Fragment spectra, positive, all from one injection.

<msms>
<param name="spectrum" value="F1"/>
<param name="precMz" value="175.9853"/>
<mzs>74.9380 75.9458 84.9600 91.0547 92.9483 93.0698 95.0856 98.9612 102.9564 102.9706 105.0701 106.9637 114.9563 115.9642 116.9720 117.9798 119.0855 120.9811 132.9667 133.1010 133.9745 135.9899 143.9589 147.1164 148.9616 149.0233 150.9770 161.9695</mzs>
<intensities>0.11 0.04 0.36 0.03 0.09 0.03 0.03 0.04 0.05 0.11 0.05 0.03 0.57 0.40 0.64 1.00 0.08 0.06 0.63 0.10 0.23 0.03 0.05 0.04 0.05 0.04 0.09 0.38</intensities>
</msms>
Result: Reads as inorganic or metal-containing ion. It comes off at 24.1 min.

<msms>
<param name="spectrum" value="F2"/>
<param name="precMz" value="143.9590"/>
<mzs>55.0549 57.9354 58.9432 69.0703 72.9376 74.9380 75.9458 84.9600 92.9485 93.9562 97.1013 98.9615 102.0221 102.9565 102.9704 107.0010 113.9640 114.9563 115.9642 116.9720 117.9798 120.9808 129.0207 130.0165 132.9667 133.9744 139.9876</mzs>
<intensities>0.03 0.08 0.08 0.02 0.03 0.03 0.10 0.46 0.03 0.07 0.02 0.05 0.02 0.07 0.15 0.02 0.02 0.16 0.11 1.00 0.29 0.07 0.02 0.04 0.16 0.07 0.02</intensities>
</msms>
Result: Reads as inorganic or metal-containing ion. It comes off at 24.1 min.

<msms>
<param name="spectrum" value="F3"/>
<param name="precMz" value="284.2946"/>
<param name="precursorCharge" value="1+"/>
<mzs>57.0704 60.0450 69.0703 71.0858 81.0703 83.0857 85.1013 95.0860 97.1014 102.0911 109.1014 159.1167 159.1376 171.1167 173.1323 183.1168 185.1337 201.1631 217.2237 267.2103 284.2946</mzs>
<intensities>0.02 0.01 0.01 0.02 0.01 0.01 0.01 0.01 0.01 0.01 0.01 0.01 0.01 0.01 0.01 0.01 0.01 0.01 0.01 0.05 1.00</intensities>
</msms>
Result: C18H38NO+; most likely C18H37NO as [M+H]+. No structure assigned. It comes off at 24.1 min.

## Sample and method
Organism or sample type: Pavona decussata
Acquired on: ThermoTM Q-ExactiveTM mass spectrometer
Preparation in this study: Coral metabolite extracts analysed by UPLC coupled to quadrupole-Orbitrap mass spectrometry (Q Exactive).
Material: coral
Study: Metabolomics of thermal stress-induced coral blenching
